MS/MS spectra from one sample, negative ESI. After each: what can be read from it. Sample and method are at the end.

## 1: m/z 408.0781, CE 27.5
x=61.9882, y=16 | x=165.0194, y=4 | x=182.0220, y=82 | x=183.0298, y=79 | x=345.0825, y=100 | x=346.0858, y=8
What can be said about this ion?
Formula candidates: C18H20NO6P2-, score 0.11.

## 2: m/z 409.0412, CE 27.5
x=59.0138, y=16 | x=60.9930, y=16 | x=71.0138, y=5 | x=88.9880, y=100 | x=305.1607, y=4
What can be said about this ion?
Formula candidates: C17H13O12-, score 0.85; C11H14N4O11P-, score 0.08. If right, neutral C17H14O12, [M-H]-. Assuming C17H13O12-: main product ions: 88.9880 C2HO4-, 71.0138 C3H3O2-, 60.9930 CHO3-, 59.0138 C2H3O2-.

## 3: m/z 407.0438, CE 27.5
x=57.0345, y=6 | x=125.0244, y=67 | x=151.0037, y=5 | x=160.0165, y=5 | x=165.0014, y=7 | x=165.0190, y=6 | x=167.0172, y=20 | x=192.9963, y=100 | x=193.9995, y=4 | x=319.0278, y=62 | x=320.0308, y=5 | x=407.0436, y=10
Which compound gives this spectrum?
Formula candidates: C18H15O9S-, score 0.51; C10H19N2O11S2-, score 0.16. If right, neutral C18H16O9S, [M-H]-. Assuming C18H15O9S-: main product ions: 319.0278 C15H11O6S-, 192.9963 C9H5O3S-, 167.0172 C8H7O2S-, 165.0190 C8H5O4-, 165.0014 C8H5O2S-, 125.0244 C6H5O3-, 57.0345 C3H5O-.

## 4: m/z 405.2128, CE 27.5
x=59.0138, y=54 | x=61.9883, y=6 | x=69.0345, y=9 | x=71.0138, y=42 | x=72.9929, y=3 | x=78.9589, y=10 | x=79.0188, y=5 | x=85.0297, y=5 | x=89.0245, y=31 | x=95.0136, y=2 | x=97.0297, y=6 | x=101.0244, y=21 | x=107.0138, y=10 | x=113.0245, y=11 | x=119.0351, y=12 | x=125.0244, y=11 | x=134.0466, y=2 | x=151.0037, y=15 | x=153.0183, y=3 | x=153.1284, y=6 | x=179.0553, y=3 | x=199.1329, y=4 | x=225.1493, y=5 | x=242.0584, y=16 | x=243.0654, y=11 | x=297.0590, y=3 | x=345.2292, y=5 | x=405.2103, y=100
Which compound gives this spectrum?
By mass alone: 125.0244 C6H5O3-, 113.0245 C5H5O3-, 101.0244 C4H5O3-, 97.0297 C5H5O2-, 89.0245 C3H5O3-, 85.0297 C4H5O2-, 79.0188 C5H3O-, 72.9929 C2HO3-, 71.0138 C3H3O2-, 69.0345 C4H5O-, 59.0138 C2H3O2-. Possible markers: 113.0245 (hexuronic acid or hexose fragment), 89.0245 (lactate).

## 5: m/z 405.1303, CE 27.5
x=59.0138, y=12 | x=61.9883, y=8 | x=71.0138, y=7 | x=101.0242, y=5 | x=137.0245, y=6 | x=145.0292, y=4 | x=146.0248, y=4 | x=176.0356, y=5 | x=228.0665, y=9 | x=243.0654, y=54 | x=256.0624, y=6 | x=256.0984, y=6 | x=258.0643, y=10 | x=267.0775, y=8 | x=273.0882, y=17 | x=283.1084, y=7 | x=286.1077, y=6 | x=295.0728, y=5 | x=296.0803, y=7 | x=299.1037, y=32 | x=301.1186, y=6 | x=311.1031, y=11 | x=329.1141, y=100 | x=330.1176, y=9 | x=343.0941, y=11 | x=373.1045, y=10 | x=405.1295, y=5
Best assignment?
Losses from the precursor: C5H8O4 to 273.0882. By mass alone: 71.0138 C3H3O2-, 59.0138 C2H3O2-.

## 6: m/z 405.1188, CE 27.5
x=91.0189, y=40 | x=109.0295, y=26, ion=C6H5O2- | x=135.0088, y=100 | x=137.0244, y=14, ion=C7H5O3- | x=153.0193, y=81, ion=C7H5O4- | x=243.0661, y=16, ion=C14H11O4- | x=297.0612, y=14, ion=C13H13O8- | x=405.1179, y=13, ion=C20H21O9- (precursor)
What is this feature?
[M-H]- of C20H22O9; a weak lead is O=C(OCc1ccccc1)c1ccc(OC2OC(CO)C(O)C(O)C2O)cc1O or something close to it. (p = 0.52).
Candidates for C20H22O9 [M-H]-, with the chance of each: O=C(OCc1ccccc1)c1c(O)cccc1OC1OC(CO)C(O)C(O)C1O: 0.30; O=C(OCc1ccccc1)c1ccc(OC2OC(CO)C(O)C(O)C2O)cc1O: 0.03; trichocarpin, O=C(OCc1ccccc1)c1cc(O)ccc1OC1OC(CO)C(O)C(O)C1O: 0.03; none of these: 0.64

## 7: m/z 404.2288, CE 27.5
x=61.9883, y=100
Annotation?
Tentative composition C19H34NO8-. (p = 0.83).

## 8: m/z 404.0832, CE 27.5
x=61.9883, y=100 | x=128.0354, y=5, ion=C5H6NO3- | x=133.0296, y=13, ion=C8H5O2- | x=135.0453, y=8, ion=C8H7O2- | x=143.0461, y=5 | x=161.0243, y=71, ion=C9H5O3- | x=179.0347, y=22, ion=C9H7O4- | x=203.0341, y=4 | x=306.0761, y=10 | x=341.0874, y=39
Which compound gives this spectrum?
Tentative composition C15H18NO12-. (p = 0.63).

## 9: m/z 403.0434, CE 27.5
x=61.9883, y=7 | x=78.9590, y=26, ion=O3P- | x=96.9601, y=100 | x=96.9696, y=45, ion=H2O4P- | x=125.0245, y=15, ion=C6H5O3- | x=137.0243, y=5, ion=C7H5O3- | x=153.0193, y=6, ion=C7H5O4- | x=161.0243, y=5, ion=C9H5O3- | x=167.0346, y=4, ion=C8H7O4- | x=179.0348, y=5, ion=C9H7O4- | x=305.0663, y=28, ion=C15H13O7- (H3PO4 lost)
Which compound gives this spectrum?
The ion is C15H16O11P-. (p = 0.91).

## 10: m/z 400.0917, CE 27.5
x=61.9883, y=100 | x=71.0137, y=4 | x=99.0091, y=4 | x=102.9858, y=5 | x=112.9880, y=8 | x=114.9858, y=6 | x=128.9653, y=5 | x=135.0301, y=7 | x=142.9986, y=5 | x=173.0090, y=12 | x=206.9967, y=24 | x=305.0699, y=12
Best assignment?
Formula candidates: C13H22NO11S-, score 0.66. Assuming C13H22NO11S-: assigned ions: 305.0699 C12H17O7S-, 206.9967 C6H7O6S-, 173.0090 C6H5O6-, 142.9986 C5H3O5-, 135.0301 C4H7O5-, 128.9653 C4HO3S-, 114.9858 C4H3O2S-, 112.9880 C4HO4-, 102.9858 C3H3O2S-, 99.0091 C4H3O3-, 71.0137 C3H3O2-.

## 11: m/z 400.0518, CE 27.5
x=61.9883, y=100 | x=277.0354, y=6, ion=C13H9O7-
Which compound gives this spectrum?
Tentative composition C15H14NO12-. (p = 0.57).

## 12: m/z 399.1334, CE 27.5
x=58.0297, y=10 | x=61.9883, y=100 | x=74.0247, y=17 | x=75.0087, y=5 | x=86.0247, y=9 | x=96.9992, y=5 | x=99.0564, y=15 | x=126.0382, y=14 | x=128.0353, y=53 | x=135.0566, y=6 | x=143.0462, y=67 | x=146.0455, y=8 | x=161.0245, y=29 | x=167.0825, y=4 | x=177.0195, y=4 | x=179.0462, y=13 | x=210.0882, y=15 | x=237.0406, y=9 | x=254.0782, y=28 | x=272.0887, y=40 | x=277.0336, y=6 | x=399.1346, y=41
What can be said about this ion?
Formula candidates: C16H23N4O6S-, score 0.14. By mass alone: 143.0462 C5H7N2O3-, 128.0353 C5H6NO3-, 99.0564 C4H7N2O-, 86.0247 C3H4NO2-, 75.0087 C2H3O3-, 74.0247 C2H4NO2-, 58.0297 C2H4NO-. Possible markers: 74.0247 (glycinate).

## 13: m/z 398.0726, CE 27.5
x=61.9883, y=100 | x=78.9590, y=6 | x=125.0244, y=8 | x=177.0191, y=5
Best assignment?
By mass alone: 125.0244 C6H5O3-.

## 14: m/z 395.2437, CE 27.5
x=277.2170, y=100, ion=C18H29O2- | x=278.2204, y=10
Identity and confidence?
Tentative composition C22H35O6-. (p = 0.78).

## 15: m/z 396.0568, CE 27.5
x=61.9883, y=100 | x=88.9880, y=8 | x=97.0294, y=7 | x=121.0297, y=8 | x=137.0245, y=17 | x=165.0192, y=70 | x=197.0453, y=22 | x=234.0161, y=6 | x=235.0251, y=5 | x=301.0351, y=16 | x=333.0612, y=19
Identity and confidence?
Formula candidates: C17H13ClF2N3O4-, score 0.15. By mass alone: 97.0294 C5H5O2-.

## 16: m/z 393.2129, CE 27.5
x=59.0137, y=58, ion=C2H3O2- | x=61.9881, y=8 | x=71.0138, y=53, ion=C3H3O2- | x=85.0293, y=7, ion=C4H5O2- | x=89.0244, y=73, ion=C3H5O3- | x=101.0244, y=13, ion=C4H5O3- | x=113.0246, y=15, ion=C5H5O3- | x=119.0349, y=9, ion=C4H7O4- | x=143.0347, y=6, ion=C6H7O4- | x=161.0455, y=4, ion=C6H9O5- | x=179.0564, y=22, ion=C6H11O6- | x=183.1386, y=15, ion=C11H19O2- | x=195.1396, y=12, ion=C12H19O2- | x=213.1494, y=100, ion=C12H21O3- | x=214.1531, y=8
Annotation?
Tentative composition C18H33O9-. (p = 0.81).

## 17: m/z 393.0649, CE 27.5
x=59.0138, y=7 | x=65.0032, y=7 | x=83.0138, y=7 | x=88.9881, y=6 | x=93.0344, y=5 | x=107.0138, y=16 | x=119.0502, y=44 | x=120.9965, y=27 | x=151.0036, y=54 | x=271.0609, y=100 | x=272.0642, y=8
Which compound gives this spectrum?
Formula candidates: C18H17O8S-, score 0.64. If right, neutral C18H18O8S, [M-H]-. Assuming C18H17O8S-: peaks explained: 271.0609 C15H11O5-, 120.9965 C3H5O3S-, 119.0502 C8H7O-, 93.0344 C6H5O-, 88.9881 C2HO4-, 83.0138 C4H3O2-, 65.0032 C4HO-, 59.0138 C2H3O2-.

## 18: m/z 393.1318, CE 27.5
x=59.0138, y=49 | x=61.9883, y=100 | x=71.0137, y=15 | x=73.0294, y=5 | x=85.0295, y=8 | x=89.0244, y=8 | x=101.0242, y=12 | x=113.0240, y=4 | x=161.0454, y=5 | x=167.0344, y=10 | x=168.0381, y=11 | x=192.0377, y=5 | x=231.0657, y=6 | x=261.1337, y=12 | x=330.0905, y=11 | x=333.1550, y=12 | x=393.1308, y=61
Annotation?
By mass alone: 101.0242 C4H5O3-, 89.0244 C3H5O3-, 85.0295 C4H5O2-, 71.0137 C3H3O2-, 59.0138 C2H3O2-.

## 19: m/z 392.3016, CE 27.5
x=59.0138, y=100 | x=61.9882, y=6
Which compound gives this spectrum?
Formula candidates: C20H42NO6-, score 0.83. By mass alone: 59.0138 C2H3O2-.

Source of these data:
Study organism: Pleuropterus multiflorus
Mass spectrometer: Q Exactive
Title: Reference metabolome of Pleuropterus multiflorus, several tissues, redundant spectra removed
